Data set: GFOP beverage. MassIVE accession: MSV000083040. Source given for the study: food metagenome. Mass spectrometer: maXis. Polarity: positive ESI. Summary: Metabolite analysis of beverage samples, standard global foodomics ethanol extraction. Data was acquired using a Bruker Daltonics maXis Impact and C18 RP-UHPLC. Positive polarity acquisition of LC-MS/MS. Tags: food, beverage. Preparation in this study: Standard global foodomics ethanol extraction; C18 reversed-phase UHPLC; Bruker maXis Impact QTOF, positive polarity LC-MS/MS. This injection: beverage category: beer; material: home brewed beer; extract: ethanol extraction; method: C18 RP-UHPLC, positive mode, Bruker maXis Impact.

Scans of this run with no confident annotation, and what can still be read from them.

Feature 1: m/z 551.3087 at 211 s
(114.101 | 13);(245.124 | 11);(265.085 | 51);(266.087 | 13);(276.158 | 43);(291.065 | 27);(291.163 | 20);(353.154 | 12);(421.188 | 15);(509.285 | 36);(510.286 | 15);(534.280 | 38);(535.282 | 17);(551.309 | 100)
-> The ion is C28H39N8O4+. Class: 2-arylbenzofuran flavonoids. This scan alone may not settle the call. Estimated probability 0.97.
Fragment ions: 551.309 = C28H39N8O4+ precursor; 534.280 = C28H36N7O4+ (NH3 lost); 509.285 = C27H37N6O4+ (CH2N2 lost); 421.188 = C26H23N5O+•; 276.158 = C16H22NO3+; 265.085 = C17H13O3+; 114.101 = C5H12N3+

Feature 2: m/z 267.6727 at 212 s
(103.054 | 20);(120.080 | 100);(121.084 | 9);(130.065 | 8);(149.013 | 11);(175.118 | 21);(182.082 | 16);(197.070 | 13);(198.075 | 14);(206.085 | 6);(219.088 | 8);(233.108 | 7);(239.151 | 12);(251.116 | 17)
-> Not annotated.

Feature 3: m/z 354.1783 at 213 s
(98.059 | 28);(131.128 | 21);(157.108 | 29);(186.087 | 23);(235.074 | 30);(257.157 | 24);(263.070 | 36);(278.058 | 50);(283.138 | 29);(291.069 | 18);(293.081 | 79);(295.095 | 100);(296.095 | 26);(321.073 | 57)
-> By mass alone: 131.128 C5H15N4+.

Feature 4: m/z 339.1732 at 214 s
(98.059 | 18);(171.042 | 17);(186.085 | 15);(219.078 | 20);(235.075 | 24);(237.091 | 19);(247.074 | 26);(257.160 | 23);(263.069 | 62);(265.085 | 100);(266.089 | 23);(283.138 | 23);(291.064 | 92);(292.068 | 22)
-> No annotation.

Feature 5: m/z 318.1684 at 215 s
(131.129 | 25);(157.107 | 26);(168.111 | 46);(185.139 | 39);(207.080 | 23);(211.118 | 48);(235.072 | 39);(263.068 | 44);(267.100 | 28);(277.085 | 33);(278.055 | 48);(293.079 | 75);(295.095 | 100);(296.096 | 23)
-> By mass alone: 131.129 C5H15N4+.

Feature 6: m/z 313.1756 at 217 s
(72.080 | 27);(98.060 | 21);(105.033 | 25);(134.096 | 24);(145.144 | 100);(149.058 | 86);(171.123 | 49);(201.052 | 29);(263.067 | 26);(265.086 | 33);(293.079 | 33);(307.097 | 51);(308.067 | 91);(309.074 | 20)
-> By mass alone: 145.144 C6H17N4+, 134.096 C9H12N+, 98.060 C5H8NO+, 72.080 C4H10N+.

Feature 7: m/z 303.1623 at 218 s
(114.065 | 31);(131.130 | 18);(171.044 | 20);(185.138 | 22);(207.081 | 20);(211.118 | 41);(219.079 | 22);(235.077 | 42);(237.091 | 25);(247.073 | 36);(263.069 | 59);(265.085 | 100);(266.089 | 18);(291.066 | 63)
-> By mass alone: 131.130 C5H15N4+.

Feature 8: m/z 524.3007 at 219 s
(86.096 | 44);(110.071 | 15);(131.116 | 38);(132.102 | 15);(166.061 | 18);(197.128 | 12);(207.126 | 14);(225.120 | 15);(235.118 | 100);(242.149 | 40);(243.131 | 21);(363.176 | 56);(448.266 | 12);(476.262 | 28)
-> By mass alone: 132.102 C6H14NO2+, 86.096 C5H12N+. Often a marker: 86.096 (leucine or isoleucine immonium); isomers are possible.

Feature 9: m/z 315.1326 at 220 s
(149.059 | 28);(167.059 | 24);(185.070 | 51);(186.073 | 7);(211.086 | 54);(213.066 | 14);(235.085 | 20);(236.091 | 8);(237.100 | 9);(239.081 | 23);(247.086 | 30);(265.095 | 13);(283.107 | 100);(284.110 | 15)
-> Likely metal adduct ion. Estimated probability 0.55.

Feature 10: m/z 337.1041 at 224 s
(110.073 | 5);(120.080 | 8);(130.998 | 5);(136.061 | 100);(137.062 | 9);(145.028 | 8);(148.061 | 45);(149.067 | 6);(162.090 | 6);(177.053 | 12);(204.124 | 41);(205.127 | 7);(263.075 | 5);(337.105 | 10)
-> The ion is C18H18NaO5+. Another ion of the same compound would help confirm this. Some main peaks are unassigned, so the spectrum may be mixed.

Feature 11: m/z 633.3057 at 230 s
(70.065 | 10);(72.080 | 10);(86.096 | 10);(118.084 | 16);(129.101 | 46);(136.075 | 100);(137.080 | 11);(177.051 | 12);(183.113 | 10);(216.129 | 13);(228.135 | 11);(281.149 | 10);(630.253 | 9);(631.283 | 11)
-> By mass alone: 118.084 C5H12NO2+, 86.096 C5H12N+, 72.080 C4H10N+, 70.065 C4H8N+.

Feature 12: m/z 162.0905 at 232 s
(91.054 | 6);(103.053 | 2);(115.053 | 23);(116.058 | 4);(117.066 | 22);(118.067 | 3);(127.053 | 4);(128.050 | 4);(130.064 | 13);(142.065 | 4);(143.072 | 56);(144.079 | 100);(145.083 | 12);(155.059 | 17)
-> Likely Indole-3-ethanol, OCCc1c[nH]c2ccccc12 (C10H11NO, [M+H]+). Estimated probability 0.77.
Candidates for C10H11NO [M+H]+, with the chance of each: Indole-3-ethanol, OCCc1c[nH]c2ccccc12, p=77%; none of these, p=23%
Fragment ions: 144.079 = C10H10N+ (H2O lost); 143.072 = C10H9N+•; 130.064 = C9H8N+ indolylmethyl (quinolinium); 115.053 = C9H7+ (CH5NO lost); 91.054 = C7H7+ (C3H5NO lost)

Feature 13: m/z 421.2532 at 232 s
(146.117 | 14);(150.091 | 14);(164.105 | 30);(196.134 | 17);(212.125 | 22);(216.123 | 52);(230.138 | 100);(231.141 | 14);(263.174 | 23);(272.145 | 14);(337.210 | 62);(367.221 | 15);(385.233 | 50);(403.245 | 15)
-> Mass differences fit 2 H2O to 385.233, 3 H2O to 367.221.

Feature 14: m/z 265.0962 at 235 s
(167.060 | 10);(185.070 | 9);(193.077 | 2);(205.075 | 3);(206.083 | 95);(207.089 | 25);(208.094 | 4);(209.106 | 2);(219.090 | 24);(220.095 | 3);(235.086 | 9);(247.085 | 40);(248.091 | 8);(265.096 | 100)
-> Likely Perlolyrine, OCc1ccc(-c2nccc3c2[nH]c2ccccc23)o1 (C16H12N2O2, [M+H]+). Estimated probability 0.74.
Candidates for C16H12N2O2 [M+H]+, with the chance of each: Perlolyrine, OCc1ccc(-c2nccc3c2[nH]c2ccccc23)o1, p=74%; none of these, p=26%
Fragment ions: 265.096 = C16H13N2O2+ precursor; 247.085 = C16H11N2O+ (H2O lost); 235.086 = C15H11N2O+ (CH2O lost); 219.090 = C15H11N2+ (CH2O2 lost); 206.083 = C14H10N2+•; 185.070 = C11H9N2O+ (C5H4O lost); 167.060 = C11H7N2+ (piece *c1nccc2c1[nH]c1ccccc12)

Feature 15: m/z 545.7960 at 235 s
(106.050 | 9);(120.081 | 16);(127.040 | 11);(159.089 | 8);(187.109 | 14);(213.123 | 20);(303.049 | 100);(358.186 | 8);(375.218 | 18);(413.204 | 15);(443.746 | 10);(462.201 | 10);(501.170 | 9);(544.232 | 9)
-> By mass alone: 120.081 C8H10N+, 106.050 C3H8NO3+. Often a marker: 120.081 (phenylalanine immonium); isomers are possible.
